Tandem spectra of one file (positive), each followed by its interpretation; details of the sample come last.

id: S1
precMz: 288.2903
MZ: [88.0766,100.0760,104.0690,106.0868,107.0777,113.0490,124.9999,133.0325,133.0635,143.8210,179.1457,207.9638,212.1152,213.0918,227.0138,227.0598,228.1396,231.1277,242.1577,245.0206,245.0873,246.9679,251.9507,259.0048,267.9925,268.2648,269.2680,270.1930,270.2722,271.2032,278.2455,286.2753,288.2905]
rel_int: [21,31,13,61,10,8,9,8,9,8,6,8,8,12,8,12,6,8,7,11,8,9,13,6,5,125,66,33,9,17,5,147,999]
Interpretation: The ion is C17H38NO2+. RT = 6.9 min

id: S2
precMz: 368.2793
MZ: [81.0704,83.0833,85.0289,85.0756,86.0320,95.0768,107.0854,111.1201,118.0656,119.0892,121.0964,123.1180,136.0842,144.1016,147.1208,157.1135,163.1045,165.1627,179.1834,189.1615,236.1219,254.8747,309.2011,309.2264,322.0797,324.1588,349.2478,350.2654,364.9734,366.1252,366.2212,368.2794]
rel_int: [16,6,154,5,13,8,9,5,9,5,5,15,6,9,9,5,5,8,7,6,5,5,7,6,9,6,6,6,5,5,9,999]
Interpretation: Best ion formula, uncertain: C21H38NO4+. A better scan would help confirm this. RT = 6.9 min.
Annotated peaks: 81.0704 C6H9+; 85.0289 C4H5O2+; 107.0854 C8H11+; 118.0656 C8H8N+; 123.1180 C9H15+; 144.1016 C7H14NO2+; 368.2794 C21H38NO4+ precursor

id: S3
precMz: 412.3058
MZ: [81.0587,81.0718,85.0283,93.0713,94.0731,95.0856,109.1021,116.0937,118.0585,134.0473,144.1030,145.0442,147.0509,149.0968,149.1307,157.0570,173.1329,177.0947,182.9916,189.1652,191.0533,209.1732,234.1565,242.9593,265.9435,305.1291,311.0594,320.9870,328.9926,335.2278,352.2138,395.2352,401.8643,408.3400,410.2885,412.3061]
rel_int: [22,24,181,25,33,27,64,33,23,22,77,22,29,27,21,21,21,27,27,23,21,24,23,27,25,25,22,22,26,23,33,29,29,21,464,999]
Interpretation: Best ion formula, uncertain: C23H42NO5+. RT = 6.8 min

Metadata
Organism or sample type: Mus musculus
Instrument: Bruker impact HD (Q-TOF)
Preparation in this study: Untargeted LC-MS/MS on a Bruker impact HD Q-TOF of extracts from maternal and fetal tissues, serum, urine, feces and cecal content.
Material: placenta
Time: embryonic day 17.5
Dataset: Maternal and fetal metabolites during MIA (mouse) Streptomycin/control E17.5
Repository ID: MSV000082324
